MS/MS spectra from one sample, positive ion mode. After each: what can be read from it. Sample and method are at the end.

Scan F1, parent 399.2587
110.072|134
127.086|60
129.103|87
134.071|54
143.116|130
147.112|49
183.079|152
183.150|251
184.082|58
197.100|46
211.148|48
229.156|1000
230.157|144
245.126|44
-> Likely formula C19H34N4O5 ([M+H]+, ion C19H35N4O5+). Estimated probability 0.82. Elutes at 172 s.
Peak formulas, by exact mass: 110.072 = C5H8N3+; 127.086 = C6H11N2O+; 129.103 = C6H13N2O+; 134.071 = C7H8N3+; 147.112 = C6H15N2O2+; 183.150 = C10H19N2O+; 211.148 = C16H19+; 245.126 = C9H17N4O4+
Candidates for C19H34N4O5 [M+H]+, with the chance of each: 30% CCC(C)C(NC(=O)C1CCCN1C(=O)C(NC(=O)C(C)N)C(C)C)C(=O)O; 70% something else

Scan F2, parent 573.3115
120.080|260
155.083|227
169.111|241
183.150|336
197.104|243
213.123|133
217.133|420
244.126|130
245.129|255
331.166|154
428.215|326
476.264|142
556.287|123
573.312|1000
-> Likely formula C27H40N8O6 ([M+H]+, ion C27H41N8O6+). Class: Polypeptides. Estimated probability 0.90. Elutes at 172 s.
Peak formulas, by exact mass: 120.080 = C8H10N+; 155.083 = C7H11N2O2+; 183.150 = C10H19N2O+; 217.133 = C13H17N2O+; 244.126 = C5H18N5O6+; 476.264 = C22H34N7O5+; 556.287 = C27H38N7O6+; 573.312 = precursor

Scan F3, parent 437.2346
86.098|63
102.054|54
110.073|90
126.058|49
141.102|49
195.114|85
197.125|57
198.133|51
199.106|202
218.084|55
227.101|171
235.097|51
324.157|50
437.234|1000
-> Small ions: 102.054 C4H8NO2+, 86.098 C5H12N+. Often a marker: 86.098 (leucine or isoleucine immonium); isomers are possible. Elutes at 179 s.

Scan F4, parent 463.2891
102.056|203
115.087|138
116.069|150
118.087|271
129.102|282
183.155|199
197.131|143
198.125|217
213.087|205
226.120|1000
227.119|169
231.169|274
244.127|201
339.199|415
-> Small ions: 118.087 C5H12NO2+, 116.069 C5H10NO2+, 115.087 C5H11N2O+, 102.056 C4H8NO2+. Elutes at 211 s.

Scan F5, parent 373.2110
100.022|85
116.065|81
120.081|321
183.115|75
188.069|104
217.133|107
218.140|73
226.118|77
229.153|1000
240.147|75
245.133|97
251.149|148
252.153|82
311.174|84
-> Small ions: 120.081 C8H10N+. Often a marker: 120.081 (phenylalanine immonium); isomers are possible. Elutes at 211 s.

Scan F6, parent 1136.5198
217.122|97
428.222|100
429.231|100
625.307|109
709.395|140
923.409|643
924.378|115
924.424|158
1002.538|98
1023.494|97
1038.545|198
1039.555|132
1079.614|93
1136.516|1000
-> Neutral losses: H3PO4 to 1038.545. Elutes at 212 s.

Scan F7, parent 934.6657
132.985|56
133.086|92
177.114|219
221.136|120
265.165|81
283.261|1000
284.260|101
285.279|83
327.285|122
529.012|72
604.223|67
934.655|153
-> Tentative composition C46H96NO17+. Estimated probability 0.83. Elutes at 496 s.
Peak formulas, by exact mass: 133.086 = C6H13O3+; 221.136 = C10H21O5+; 265.165 = C12H25O6+; 283.261 = C18H35O2+; 284.260 = C17H34NO2+; 285.279 = C18H37O2+

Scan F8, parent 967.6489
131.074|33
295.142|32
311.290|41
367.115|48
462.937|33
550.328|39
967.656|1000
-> Tentative composition C48H96NaO17+. This ion alone may not settle the call. Estimated probability 0.65. Elutes at 539 s.

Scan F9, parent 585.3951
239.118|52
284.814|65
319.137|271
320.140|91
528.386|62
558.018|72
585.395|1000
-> The ion is C30H58NaO9+. A better scan would help confirm this. Elutes at 555 s.

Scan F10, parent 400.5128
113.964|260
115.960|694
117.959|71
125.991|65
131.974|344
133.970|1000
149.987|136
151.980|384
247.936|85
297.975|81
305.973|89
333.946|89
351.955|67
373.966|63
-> Reads as inorganic or metal-containing ion. Estimated probability 0.80. Elutes at 826 s.

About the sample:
Instrument: maXis
Sample metadata: setting: bioreactor; time: 0 h
Title: Bile Acid Bioreactor Samples
Accession: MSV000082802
